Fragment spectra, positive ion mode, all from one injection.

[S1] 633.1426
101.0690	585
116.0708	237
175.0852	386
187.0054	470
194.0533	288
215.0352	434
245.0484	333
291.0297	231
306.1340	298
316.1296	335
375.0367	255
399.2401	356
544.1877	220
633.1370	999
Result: Ion formula probably C24H34KO17+. This ion alone may not settle the call. It comes off at 131 s.

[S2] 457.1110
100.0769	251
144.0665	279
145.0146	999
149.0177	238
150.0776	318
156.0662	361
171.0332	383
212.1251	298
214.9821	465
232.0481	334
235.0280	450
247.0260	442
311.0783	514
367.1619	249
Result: Unknown. It comes off at 132 s.

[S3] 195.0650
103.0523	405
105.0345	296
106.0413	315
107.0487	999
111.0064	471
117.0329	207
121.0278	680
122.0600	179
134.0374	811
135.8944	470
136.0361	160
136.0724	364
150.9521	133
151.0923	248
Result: Likely formula C10H10O4 ([M+H]+, ion C10H11O4+). It comes off at 140 s.

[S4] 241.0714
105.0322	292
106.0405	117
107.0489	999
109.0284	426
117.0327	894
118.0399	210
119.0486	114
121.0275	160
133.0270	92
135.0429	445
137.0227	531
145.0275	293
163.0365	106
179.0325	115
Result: Precursor loses C5H8O4 to 109.0284. Low-mass fragments fit 109.0284 C6H5O2+, 107.0489 C7H7O+. It comes off at 141 s.

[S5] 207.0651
101.0374	999	C8H5+ (loss of C3H6O4)
102.0448	208
103.0550	200
104.0257	248	C7H4O+•
114.0307	123
115.0522	241
116.0589	156
117.0334	520	C8H5O+ (loss of C3H6O3)
117.0666	139
118.0412	993	C8H6O+•
129.0320	826	C9H5O+ (loss of C2H6O3)
130.0393	154
145.0266	143
175.0343	158
Result: Ion formula probably C11H11O4+. This ion alone may not settle the call. (p = 0.89). It comes off at 143 s.

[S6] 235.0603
101.0378	319	C8H5+ (loss of C4H6O5)
102.0446	78
103.0532	204	C8H7+ (loss of C4H4O5)
107.0494	14
108.9546	19
109.0278	18
119.0488	349	C8H7O+ (loss of C4H4O4)
121.0852	14
123.0436	19
129.0328	356	C9H5O+ (loss of C3H6O4)
131.0484	999	C9H7O+ (loss of C3H4O4)
147.0439	58	C9H7O2+ (loss of C3H4O3)
157.0268	41
175.0387	551	C10H7O3+ (loss of C2H4O2)
Result: Likely formula C12H10O5 ([M+H]+, ion C12H11O5+). (p = 0.74). It comes off at 147 s.

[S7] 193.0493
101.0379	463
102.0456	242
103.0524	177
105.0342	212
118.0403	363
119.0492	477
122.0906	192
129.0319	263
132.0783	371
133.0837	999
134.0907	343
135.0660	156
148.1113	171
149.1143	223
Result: Ion formula probably C10H9O4+. This scan alone may not settle the call. Some main peaks are unassigned, so the spectrum may be mixed. It comes off at 150 s.

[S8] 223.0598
103.0525	120
106.0391	31
107.0491	208	C7H7O+ (loss of C4H4O4)
114.9961	46
117.0330	999	C8H5O+ (loss of C3H6O4)
118.0394	142
119.0486	346	C8H7O+ (loss of C3H4O4)
120.0812	33
124.0427	44
135.0424	261	C8H7O2+ (loss of C3H4O3)
142.0198	34
145.0279	316	C9H5O2+ (loss of C2H6O3)
163.0387	157	C9H7O3+ (loss of C2H4O2)
165.0693	40
Result: Likely formula C11H10O5 ([M+H]+, ion C11H11O5+). (p = 0.84). It comes off at 151 s.

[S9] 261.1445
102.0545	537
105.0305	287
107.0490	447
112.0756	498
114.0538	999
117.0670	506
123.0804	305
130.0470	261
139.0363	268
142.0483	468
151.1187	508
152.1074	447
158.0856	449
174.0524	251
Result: Low-mass fragments fit 123.0804 C8H11O+, 112.0756 C6H10NO+, 107.0490 C7H7O+, 102.0545 C4H8NO2+. It comes off at 155 s.

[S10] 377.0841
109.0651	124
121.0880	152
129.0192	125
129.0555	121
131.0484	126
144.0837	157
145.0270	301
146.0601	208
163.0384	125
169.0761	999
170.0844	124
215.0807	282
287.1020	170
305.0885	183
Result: Ion formula probably C16H18NaO9+. This ion alone may not settle the call. Some main peaks are unassigned, so the spectrum may be mixed. It comes off at 163 s.

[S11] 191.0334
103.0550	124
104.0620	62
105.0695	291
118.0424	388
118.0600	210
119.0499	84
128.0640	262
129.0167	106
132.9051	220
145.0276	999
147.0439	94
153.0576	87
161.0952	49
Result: Likely formula C10H6O4 ([M+H]+, ion C10H7O4+). It comes off at 173 s.

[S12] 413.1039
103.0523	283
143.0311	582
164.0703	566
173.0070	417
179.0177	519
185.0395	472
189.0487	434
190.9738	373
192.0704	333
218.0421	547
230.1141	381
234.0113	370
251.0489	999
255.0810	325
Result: Not annotated. It comes off at 175 s.

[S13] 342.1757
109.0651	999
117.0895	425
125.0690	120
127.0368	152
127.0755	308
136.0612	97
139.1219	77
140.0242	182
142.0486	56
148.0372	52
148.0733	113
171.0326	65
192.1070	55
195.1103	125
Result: Low-mass fragments fit 142.0486 C6H8NO3+, 139.1219 C8H15N2+, 136.0612 C5H6N5+. It comes off at 179 s.

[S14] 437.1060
100.0197	95
119.0478	504	C8H7O+
129.1026	83
147.0433	659	C9H7O2+
149.0587	109	C9H9O2+
169.0268	122
171.0420	87
175.0385	194	C10H7O3+
187.0349	448	C9H8NaO3+
197.0211	222
203.0668	85	C10H12NaO3+
245.0474	84
275.0523	999
359.0591	120	C14H15O11+ (loss of C4H7Na)
Result: Ion formula probably C18H22NaO11+. (p = 0.76). It comes off at 191 s.

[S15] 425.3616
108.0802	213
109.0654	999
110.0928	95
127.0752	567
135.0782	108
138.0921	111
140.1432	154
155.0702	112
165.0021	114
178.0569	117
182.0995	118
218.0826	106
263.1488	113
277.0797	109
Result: Ion formula probably C26H49O4+. It comes off at 195 s.

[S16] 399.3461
101.0589	999	C5H9O2+
111.0426	346	C6H7O2+
135.0784	169
137.0584	98	C8H9O2+
159.0137	135
161.0769	49
163.0385	118
169.0635	89
188.0996	101
203.0504	59
204.0817	67
230.1196	74
233.0920	49
381.1577	53
Result: Likely formula C24H46O4 ([M+H]+, ion C24H47O4+). Class: Fatty Acyls. (p = 0.80). It comes off at 197 s.
Structure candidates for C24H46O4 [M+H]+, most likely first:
  0.16 bis(7-methyloctyl) hexanedioate, CC(C)CCCCCCOC(=O)CCCCC(=O)OCCCCCCC(C)C
  0.06 6-octadecoxy-6-oxohexanoic acid, CCCCCCCCCCCCCCCCCCOC(=O)CCCCC(=O)O
  0.06 dinonyl hexanedioate, CCCCCCCCCOC(=O)CCCCC(=O)OCCCCCCCCC
  0.04 6-(16-methylheptadecoxy)-6-oxohexanoic acid, CC(C)CCCCCCCCCCCCCCCOC(=O)CCCCC(=O)O
  0.03 6-O-decyl 1-O-octyl hexanedioate, CCCCCCCCCCOC(=O)CCCCC(=O)OCCCCCCCC
  0.65 none of these

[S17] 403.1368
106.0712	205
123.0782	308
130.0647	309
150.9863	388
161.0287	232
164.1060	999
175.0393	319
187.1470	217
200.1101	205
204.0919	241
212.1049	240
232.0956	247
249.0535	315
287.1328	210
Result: Low-mass fragments fit 164.1060 C10H14NO+, 130.0647 C9H8N+. It comes off at 197 s.

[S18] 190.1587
105.0695	17
117.0557	32
119.0714	23
128.0598	21
130.0641	28
134.0958	29
145.0885	75
146.0954	103	C10H12N+ (loss of C3H8)
147.1037	206	C10H13N+•
149.1184	36
159.1042	75
160.1103	109	C11H14N+ (loss of C2H6)
174.1269	999	C12H16N+ (loss of CH4)
175.1350	64
Result: Likely formula C13H19N ([M+H]+, ion C13H20N+). (p = 0.83). It comes off at 199 s.

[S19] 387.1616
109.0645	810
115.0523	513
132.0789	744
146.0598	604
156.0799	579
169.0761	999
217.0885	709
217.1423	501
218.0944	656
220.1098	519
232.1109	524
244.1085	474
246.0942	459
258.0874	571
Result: Low-mass fragments fit 156.0799 C11H10N+, 109.0645 C7H9O+. It comes off at 200 s.

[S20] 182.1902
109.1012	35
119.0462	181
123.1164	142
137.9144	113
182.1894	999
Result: Ion formula probably C12H24N+. It comes off at 200 s.

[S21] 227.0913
102.0440	99
103.0536	999	C8H7+ (loss of C3H8O5)
105.0693	95	C8H9+ (loss of C3H6O5)
107.0850	62	C8H11+ (loss of C3H4O5)
108.0200	65
115.0553	91
117.0703	65
121.0643	388	C8H9O+ (loss of C3H6O4)
123.0053	66
125.0229	101	C6H5O3+ (loss of C5H10O2)
131.0476	108	C9H7O+ (loss of C2H8O4)
132.0193	96
134.0329	60
138.0312	65
Result: Likely formula C11H14O5 ([M+H]+, ion C11H15O5+). (p = 0.90). It comes off at 204 s.
Structure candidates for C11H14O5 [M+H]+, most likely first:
  0.26 Genipin, COC(=O)C1=COC(O)C2C(CO)=CCC12
  0.74 none of these

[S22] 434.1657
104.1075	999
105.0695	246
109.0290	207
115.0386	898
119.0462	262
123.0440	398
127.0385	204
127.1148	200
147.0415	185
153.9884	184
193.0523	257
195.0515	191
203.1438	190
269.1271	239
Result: Low-mass fragments fit 127.0385 C6H7O3+, 123.0440 C7H7O2+, 115.0386 C5H7O3+, 105.0695 C8H9+. It comes off at 205 s.

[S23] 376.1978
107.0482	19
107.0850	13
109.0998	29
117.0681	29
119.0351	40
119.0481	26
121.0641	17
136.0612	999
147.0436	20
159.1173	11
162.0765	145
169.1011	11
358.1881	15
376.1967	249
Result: Low-mass fragments fit 162.0765 C7H8N5+, 136.0612 C5H6N5+. It comes off at 207 s.

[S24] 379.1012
155.0488	590	C11H7O+
168.0556	378	C12H8O+•
172.0524	353
183.0431	999	C12H7O2+ (loss of C6H12O7)
187.0747	821	C12H11O2+ (loss of C6H8O7)
197.0577	584	C13H9O2+ (loss of C5H10O7)
200.0453	545	C12H8O3+•
207.0447	443
211.0743	353	C14H11O2+ (loss of C4H8O7)
212.0462	345	C13H8O3+•
213.0531	560	C13H9O3+ (loss of C5H10O6)
215.0707	772
243.0659	413
299.0555	686
Result: Likely formula C18H18O9 ([M+H]+, ion C18H19O9+). (p = 0.87). It comes off at 207 s.

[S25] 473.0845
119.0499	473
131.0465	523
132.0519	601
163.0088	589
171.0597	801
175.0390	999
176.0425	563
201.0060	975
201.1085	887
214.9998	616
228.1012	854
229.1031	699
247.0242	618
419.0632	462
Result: No confident match or formula. It comes off at 208 s.

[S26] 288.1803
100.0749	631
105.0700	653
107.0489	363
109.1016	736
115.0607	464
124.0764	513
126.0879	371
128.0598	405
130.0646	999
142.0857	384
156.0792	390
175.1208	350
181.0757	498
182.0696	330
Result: Low-mass fragments fit 142.0857 C7H12NO2+, 100.0749 C5H10NO+. It comes off at 212 s.

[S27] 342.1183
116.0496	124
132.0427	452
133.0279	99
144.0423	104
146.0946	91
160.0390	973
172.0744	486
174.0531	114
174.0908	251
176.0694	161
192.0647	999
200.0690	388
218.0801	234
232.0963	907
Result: Candidate ion formulas, none certain: C15H20NO8+ (score 0.24, explains 74%). It comes off at 216 s.

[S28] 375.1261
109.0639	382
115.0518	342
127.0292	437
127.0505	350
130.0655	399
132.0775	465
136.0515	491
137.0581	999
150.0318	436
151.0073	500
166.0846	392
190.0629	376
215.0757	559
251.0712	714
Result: Low-mass fragments fit 109.0639 C7H9O+. It comes off at 219 s.

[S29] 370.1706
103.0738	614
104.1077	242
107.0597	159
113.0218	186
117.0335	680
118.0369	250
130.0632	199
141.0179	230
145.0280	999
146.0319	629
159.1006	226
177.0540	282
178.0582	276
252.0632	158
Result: Low-mass fragments fit 159.1006 C8H15O3+, 141.0179 C6H5O4+, 107.0597 C6H7N2+. It comes off at 220 s.

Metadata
Organism or sample type: Oldenlandia diffusa
Mass spectrometer: 6545 Q-TOF LC/MS
Preparation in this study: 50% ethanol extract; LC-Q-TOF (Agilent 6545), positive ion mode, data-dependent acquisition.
Material: herbal medicine (traditional Chinese medicine) extract
Extract: 50% ethanol
Study: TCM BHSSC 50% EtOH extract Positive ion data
Tags: TCM, 50% EtOH extract
MassIVE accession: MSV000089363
